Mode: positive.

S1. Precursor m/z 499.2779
+++ above 30% of base peak: [89.061 [C4H9O2+], 99.045 [C5H7O2+], 110.072, 133.087 [C6H13O3+], 155.071 [C8H11O3+], 156.078, 452.278, 480.273, 497.258]
++ 10-30%: [87.044 [C4H7O2+], 111.044 [C6H7O2+], 233.127, 434.268, 453.285]
What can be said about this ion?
C22H43O12+; most likely C22H42O12 as [M+H]+. No structure assigned. A better scan would help confirm this. Eluted at 215 s.
Ranked candidates for C22H42O12 [M+H]+: OCCOCCOCCOCCOC1COC2C(OCCOCCOCCOCCO)COC12 (19%) | O=C(CCCCC(=O)OCCOCCOCCOCCO)OCCOCCOCCOCCO (18%) | something else (63%)

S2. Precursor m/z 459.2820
+++ above 30% of base peak: [89.060 [C4H9O2+ from *CCOCCO], 133.087 [C6H13O3+ from *CCOCCOCCO]]
++ 10-30%: [177.113 [C8H17O4+ from *CCOCCOCCOCCO], 342.181]
+ below 10%: [87.045 [C4H7O2+], 116.071, 130.087, 134.090, 136.076, 147.117, 229.155, 271.117, 457.285, 459.277 [precursor]]
What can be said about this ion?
[M+H]+ of C20H42O11, probably decaethylene glycol, OCCOCCOCCOCCOCCOCCOCCOCCOCCOCCO. Eluted at 218 s.
Ranked candidates for C20H42O11 [M+H]+: decaethylene glycol, OCCOCCOCCOCCOCCOCCOCCOCCOCCOCCO (81%) | something else (19%)

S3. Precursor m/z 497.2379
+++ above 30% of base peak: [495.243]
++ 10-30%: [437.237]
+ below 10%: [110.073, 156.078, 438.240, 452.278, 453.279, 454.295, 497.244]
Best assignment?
Ion formula probably C20H42KO11+. Another ion of the same compound would help confirm this. Much of the strong signal is not assigned to this ion. Eluted at 219 s.

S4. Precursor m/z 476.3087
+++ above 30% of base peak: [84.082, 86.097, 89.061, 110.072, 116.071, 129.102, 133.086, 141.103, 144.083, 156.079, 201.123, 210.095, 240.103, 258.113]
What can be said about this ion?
Ion formula probably C20H46NO11+. A better scan would help confirm this. Eluted at 220 s.

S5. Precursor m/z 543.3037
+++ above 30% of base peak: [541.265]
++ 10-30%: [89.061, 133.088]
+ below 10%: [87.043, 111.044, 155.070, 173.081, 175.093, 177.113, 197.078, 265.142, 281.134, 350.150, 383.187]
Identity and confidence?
Ion formula probably C24H47O13+. Much of the strong signal is not assigned to this ion. Eluted at 223 s.

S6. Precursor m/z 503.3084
+++ above 30% of base peak: [89.061 [C4H9O2+ from *CCOCCO], 133.086 [C6H13O3+ from *CCOCCOCCO], 423.323]
++ 10-30%: [177.113 [C8H17O4+ from *CCOCCOCCOCCO], 424.329, 500.295]
+ below 10%: [90.063, 109.067, 129.102, 134.093, 156.077, 296.259, 378.302, 501.282]
What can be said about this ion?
[M+H]+ of C22H46O12, probably undecaethylene glycol, OCCOCCOCCOCCOCCOCCOCCOCCOCCOCCOCCO. Eluted at 224 s.
Ranked candidates for C22H46O12 [M+H]+: undecaethylene glycol, OCCOCCOCCOCCOCCOCCOCCOCCOCCOCCOCCO (80%) | something else (20%)

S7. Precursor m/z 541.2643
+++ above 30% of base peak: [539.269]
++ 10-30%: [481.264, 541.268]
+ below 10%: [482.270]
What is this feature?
Ion formula probably C22H46KO12+. Another ion of the same compound would help confirm this. Much of the strong signal is not assigned to this ion. Eluted at 225 s.

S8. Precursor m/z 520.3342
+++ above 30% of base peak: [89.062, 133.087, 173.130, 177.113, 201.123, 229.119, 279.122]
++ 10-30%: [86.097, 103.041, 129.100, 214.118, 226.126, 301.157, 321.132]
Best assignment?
Ion formula C22H50NO12+; adduct and structure open. A better scan would help confirm this. Eluted at 227 s.

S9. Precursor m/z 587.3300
+++ above 30% of base peak: [89.061 [C4H9O2+], 111.045 [C6H7O2+], 133.087 [C6H13O3+], 155.072 [C8H11O3+]]
++ 10-30%: [87.046 [C4H7O2+], 99.046 [C5H7O2+], 125.059 [C7H9O2+], 129.055 [C6H9O3+], 177.113 [C8H17O4+], 195.123 [C8H19O5+], 239.148 [C10H23O6+], 267.159 [C15H23O4+], 287.149 [C14H23O6+], 585.297]
Which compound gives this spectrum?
Ion formula probably C26H51O14+. Eluted at 228 s.

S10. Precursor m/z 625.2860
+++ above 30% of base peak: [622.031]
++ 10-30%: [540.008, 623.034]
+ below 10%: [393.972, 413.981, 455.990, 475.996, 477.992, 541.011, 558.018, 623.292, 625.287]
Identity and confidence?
Ion formula probably C26H50KO14+. Another ion of the same compound would help confirm this. Much of the strong signal is not assigned to this ion. Eluted at 228 s.

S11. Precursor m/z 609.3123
+++ above 30% of base peak: [609.312 [precursor]]
+ below 10%: [89.063, 130.086, 133.086 [C6H13O3+], 209.082 [C11H13O4+], 267.157 [C13H24NaO4+], 277.104, 279.123, 307.152, 323.161, 343.168, 367.143, 369.156, 607.295]
What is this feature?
C26H50NaO14+; most likely C26H50O14 as [M+Na]+. No structure assigned. Another ion of the same compound would help confirm this. Eluted at 230 s.

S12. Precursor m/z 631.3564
+++ above 30% of base peak: [89.060 [C4H9O2+], 99.045 [C5H7O2+], 133.087 [C6H13O3+], 155.072 [C8H11O3+], 177.113 [C8H17O4+]]
++ 10-30%: [87.045 [C4H7O2+], 111.045 [C6H7O2+], 125.060 [C7H9O2+], 131.072 [C6H11O3+], 137.061, 173.083, 175.098 [C8H15O4+], 267.158 [C15H23O4+], 287.149 [C14H23O6+]]
What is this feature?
C28H55O15+; most likely C28H54O15 as [M+H]+. No structure assigned. Eluted at 233 s.
Ranked candidates for C28H54O15 [M+H]+: OCCOCCOCCOCCOCCOCCOC1COC2C(OCCOCCOCCOCCOCCO)COC12 (in silico) (5%) | O=C(O)CCCCC(=O)OCCOCCOCCOCCOCCOCCOCCOCCOCCOCCOCCO (4%) | O=C(CCCCC(=O)OCCOCCOCCOCCOCCOCCO)OCCOCCOCCOCCOCCO (in silico) (3%) | something else (88%)

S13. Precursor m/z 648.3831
+++ above 30% of base peak: [89.060 [C4H9O2+], 133.087 [C6H13O3+], 155.072 [C8H11O3+], 287.142 [C21H19O+], 303.136, 631.356 [C28H55O15+ loss of NH3]]
++ 10-30%: [111.048, 131.071 [C6H11O3+], 148.076, 177.113 [C8H17O4+], 209.080 [C11H13O4+], 329.156 [C23H21O2+], 341.156 [C24H21O2+], 448.189]
Annotation?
Ion formula C28H58NO15+; adduct and structure open. A better scan would help confirm this. Eluted at 235 s.

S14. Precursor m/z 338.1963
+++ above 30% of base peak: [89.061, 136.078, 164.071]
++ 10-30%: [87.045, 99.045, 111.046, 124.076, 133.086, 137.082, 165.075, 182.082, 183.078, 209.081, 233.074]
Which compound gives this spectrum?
Fragments with one fitting formula: 89.061 C4H9O2+, 87.045 C4H7O2+. Commonly read as 89.061 (polyethylene glycol unit), though other structures fit. Eluted at 238 s.

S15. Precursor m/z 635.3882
+++ above 30% of base peak: [89.060 [C4H9O2+ from *CCOCCO], 133.087 [C6H13O3+ from *CCOCCOCCO], 177.113 [C8H17O4+ from *CCOCCOCCOCCO], 391.149 [C13H27O13+]]
++ 10-30%: [134.090, 207.115, 228.048, 392.152]
+ below 10%: [87.046, 175.098 [C8H15O4+], 221.142, 265.148, 329.163 [C16H25O7+], 454.225]
What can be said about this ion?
[M+H]+ of C28H58O15, probably HO-PEG14-OH, OCCOCCOCCOCCOCCOCCOCCOCCOCCOCCOCCOCCOCCOCCO. Eluted at 239 s.
Ranked candidates for C28H58O15 [M+H]+: HO-PEG14-OH, OCCOCCOCCOCCOCCOCCOCCOCCOCCOCCOCCOCCOCCOCCO (85%) | something else (15%)

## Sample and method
Species: Homo sapiens
Mass spectrometer: maXis
Study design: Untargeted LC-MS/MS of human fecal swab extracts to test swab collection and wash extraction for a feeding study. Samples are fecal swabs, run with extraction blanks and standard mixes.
Sample metadata: extract: 90% ethanol, resuspended in 50% methanol; material: feces (swab extract); method: C18 RP-UHPLC, positive ESI, Bruker maXis Impact HD
Data set: feeding study
